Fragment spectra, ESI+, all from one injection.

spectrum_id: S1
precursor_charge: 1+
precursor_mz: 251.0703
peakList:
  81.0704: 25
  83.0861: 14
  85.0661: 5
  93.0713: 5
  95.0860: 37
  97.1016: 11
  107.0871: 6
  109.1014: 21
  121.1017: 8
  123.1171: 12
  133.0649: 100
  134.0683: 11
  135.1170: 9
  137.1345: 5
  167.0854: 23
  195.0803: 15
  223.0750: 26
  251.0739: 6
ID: Likely formula C16H10O3 ([M+H]+, ion C16H11O3+). tR 5.2 min.

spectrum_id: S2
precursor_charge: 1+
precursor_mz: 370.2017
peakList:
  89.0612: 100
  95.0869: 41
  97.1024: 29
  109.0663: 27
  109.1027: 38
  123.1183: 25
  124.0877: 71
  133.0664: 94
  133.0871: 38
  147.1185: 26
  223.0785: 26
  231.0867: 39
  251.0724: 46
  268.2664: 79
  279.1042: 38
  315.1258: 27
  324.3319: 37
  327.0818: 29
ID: Tentative composition C22H28NO4+. This ion alone may not settle the call. Much of the strong signal is not assigned to this ion. tR 5.2 min.

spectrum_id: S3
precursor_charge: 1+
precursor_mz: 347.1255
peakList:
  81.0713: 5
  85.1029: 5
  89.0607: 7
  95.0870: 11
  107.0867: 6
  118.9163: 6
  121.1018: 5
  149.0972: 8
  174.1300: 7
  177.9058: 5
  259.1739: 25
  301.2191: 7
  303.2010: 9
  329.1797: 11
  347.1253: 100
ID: Tentative composition C20H20NaO4+. This ion alone may not settle the call. tR 5.2 min.

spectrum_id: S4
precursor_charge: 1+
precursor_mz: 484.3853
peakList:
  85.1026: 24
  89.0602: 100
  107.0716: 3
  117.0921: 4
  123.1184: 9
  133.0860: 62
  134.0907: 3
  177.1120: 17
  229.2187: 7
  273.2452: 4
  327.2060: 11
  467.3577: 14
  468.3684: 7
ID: Tentatively CCCCCCCCCCOCCOCCOCCOCCOCCOCCOCCO or a related isomer (C24H50O8, [M+NH4]+). tR 5.3 min.
Peak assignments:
- m/z 89.0602 C4H9O2+
- m/z 133.0860 C6H13O3+
- m/z 177.1120 C8H17O4+
- m/z 467.3577 C24H51O8+
Chance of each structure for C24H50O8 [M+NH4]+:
- CCCCCCCCCCOCCOCCOCCOCCOCCOCCOCCO, p=50%
- none of these, p=50%

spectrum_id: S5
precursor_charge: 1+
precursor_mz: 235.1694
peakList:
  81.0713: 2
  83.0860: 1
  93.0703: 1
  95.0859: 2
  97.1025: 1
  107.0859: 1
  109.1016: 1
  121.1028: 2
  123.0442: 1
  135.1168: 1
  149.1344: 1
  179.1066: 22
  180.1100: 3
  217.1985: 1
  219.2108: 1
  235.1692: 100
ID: Likely 3,5-Ditert-butyl-4-hydroxybenzaldehyde, CC(C)(C)c1cc(C=O)cc(C(C)(C)C)c1O (C15H22O2, [M+H]+). tR 5.3 min.
Peak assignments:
- m/z 83.0860 C6H11+
- m/z 93.0703 C7H9+
- m/z 95.0859 C7H11+
- m/z 107.0859 C8H11+
- m/z 109.1016 C8H13+
- m/z 123.0442 C7H7O2+
- m/z 135.1168 C10H15+
- m/z 179.1066 C11H15O2+
- m/z 235.1692 C15H23O2+ precursor
Chance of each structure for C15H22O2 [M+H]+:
- 3,5-Ditert-butyl-4-hydroxybenzaldehyde, CC(C)(C)c1cc(C=O)cc(C(C)(C)C)c1O, p=87%
- 3,5-Di-tert-butylsalicylaldehyde, CC(C)(C)c1cc(C=O)c(O)c(C(C)(C)C)c1, p=5%
- none of these, p=8%

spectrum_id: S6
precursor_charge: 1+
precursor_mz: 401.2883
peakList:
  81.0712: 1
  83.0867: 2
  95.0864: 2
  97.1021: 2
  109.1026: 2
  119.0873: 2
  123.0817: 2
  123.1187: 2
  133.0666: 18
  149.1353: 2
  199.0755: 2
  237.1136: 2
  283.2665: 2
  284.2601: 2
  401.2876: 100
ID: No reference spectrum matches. Formula: undetermined. Fragments with one fitting formula: 97.1021 C7H13+, 95.0864 C7H11+. tR 5.3 min.

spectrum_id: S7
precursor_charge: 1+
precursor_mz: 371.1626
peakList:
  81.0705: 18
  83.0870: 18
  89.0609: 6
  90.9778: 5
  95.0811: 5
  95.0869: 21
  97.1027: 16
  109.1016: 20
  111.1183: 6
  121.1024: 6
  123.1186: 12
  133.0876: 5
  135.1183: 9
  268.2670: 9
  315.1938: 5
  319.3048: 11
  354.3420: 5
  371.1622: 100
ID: Tentative composition C20H28KO4+. This ion alone may not settle the call. tR 5.3 min.

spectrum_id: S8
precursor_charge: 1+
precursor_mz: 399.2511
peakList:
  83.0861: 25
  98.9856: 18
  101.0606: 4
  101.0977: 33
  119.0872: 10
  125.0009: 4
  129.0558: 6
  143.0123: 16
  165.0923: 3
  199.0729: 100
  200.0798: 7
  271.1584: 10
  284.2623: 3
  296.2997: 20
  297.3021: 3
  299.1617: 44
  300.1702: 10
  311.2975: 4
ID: Tentatively Tri(butoxyethyl)phosphate, CCCCOCCOP(=O)(OCCOCCCC)OCCOCCCC (C18H39O7P, [M+H]+). A better scan would help confirm this. tR 5.3 min.
Peak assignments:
- m/z 83.0861 C6H11+
- m/z 129.0558 C6H9O3+
- m/z 199.0729 C6H16O5P+
- m/z 299.1617 C12H28O6P+
Chance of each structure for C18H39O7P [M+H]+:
- Tri(butoxyethyl)phosphate, CCCCOCCOP(=O)(OCCOCCCC)OCCOCCCC, p=53%
- tris[1-(2-methylpropoxy)ethyl] phosphate, CC(C)COC(C)OP(=O)(OC(C)OCC(C)C)OC(C)OCC(C)C, p=8%
- tris(3-hydroxyhexyl) phosphate, CCCC(O)CCOP(=O)(OCCC(O)CCC)OCCC(O)CCC, p=3%
- none of these, p=36%

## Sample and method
Listed for the study as a whole: Homo sapiens, environmental samples
Acquired on: Orbitrap (Q-Exactive)
Study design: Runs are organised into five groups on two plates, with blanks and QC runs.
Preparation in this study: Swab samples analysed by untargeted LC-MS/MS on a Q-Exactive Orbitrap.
Material: swab
